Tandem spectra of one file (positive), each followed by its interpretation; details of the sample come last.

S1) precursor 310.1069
165.0683|9;190.0684|8;191.0755|7;200.0680|12;201.0720|6;204.0822|18 [C15H10N+ (loss of C3H6O4)];216.0818|14 [C16H10N+ (loss of C2H6O4)];217.0873|23 [C13H13O3+ (loss of C5H3NO)];218.0988|12;220.0720|13 [C12H12O4+•];233.0834|9;234.0935|46 [C16H12NO+ (loss of C2H4O3)];236.1054|14;246.0907|69 [C17H12NO+ (loss of CH2O2 + H2O)];249.0788|19 [C16H11NO2+•];264.1022|100 [C17H14NO2+ (loss of CH2O2)];274.0892|11;310.1105|21 [C18H16NO4+ precursor]
Result: Likely formula C18H15NO4 ([M+H]+, ion C18H16NO4+). RT = 275 s

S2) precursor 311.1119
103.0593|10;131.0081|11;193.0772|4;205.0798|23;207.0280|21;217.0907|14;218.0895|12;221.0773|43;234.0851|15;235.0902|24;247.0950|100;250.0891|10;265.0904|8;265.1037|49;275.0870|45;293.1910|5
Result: Ion formula probably C18H16NO4+. The selected precursor is its M+1 isotope peak. RT = 276 s

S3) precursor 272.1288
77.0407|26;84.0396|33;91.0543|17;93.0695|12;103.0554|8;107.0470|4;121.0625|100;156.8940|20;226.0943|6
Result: By mass alone: 103.0554 C8H7+, 93.0695 C7H9+, 91.0543 C7H7+. Possible markers: 91.0543 (benzyl or tropylium). No confident formula. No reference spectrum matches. RT = 277 s

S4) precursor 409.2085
69.0722|6;86.0976|100 [C5H12N+];115.0504|13 [C4H7N2O2+];123.0392|7 [C2H7N2O4+];136.0726|21 [C3H10N3O3+];143.1187|10 [C7H15N2O+];165.0520|12 [C4H9N2O5+];182.0754|7;185.1114|7;200.1271|13;200.1424|7 [C14H18N+];228.1389|33 [C15H18NO+ (loss of C4H11N3O5)];295.1650|14 [C15H23N2O4+ (loss of C4H6N2O2)];363.1738|6
Result: Ion formula probably C19H29N4O6+. RT = 278 s.
Structure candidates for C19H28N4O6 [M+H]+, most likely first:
Leu-Asn-Tyr, CC(C)CC(N)C(=O)NC(CC(N)=O)C(=O)NC(Cc1ccc(O)cc1)C(=O)O: 0.06
Ile-Asn-Tyr, CCC(C)C(N)C(=O)NC(CC(N)=O)C(=O)NC(Cc1ccc(O)cc1)C(=O)O: 0.06
CCC(C)C(NC(=O)CNC(=O)CN)C(=O)NC(Cc1ccc(O)cc1)C(=O)O (in silico): 0.03
other: 0.85

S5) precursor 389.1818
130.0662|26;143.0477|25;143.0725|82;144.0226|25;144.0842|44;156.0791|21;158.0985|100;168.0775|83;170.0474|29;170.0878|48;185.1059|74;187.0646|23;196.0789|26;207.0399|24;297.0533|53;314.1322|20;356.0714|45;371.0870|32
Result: By mass alone: 130.0662 C9H8N+. Possible markers: 130.0662 (indole methylene). No confident formula. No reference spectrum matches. RT = 282 s

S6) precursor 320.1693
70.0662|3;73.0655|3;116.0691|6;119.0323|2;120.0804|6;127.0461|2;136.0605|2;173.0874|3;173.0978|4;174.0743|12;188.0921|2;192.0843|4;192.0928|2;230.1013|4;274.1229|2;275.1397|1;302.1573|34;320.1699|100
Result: By mass alone: 120.0804 C8H10N+, 73.0655 C4H9O+, 70.0662 C4H8N+. Possible markers: 120.0804 (phenylalanine immonium). No confident formula. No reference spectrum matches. RT = 282 s

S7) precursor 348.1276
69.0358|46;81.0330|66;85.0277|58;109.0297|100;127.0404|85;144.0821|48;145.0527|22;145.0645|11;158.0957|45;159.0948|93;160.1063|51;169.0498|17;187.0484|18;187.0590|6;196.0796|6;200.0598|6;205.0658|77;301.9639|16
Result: By mass alone: 144.0821 C10H10N+, 109.0297 C6H5O2+. No confident formula. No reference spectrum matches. RT = 283 s

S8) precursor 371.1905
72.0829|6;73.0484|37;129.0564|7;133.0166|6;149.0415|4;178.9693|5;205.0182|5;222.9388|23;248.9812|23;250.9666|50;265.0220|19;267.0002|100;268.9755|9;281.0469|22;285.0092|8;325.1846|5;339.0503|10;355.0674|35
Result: Reads as siloxane background ion. RT = 284 s

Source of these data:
Source given for the study: vinegar
Instrument: Agilent 5977B,  TripleTOF5600
Sample: material: commercial vinegar
Project: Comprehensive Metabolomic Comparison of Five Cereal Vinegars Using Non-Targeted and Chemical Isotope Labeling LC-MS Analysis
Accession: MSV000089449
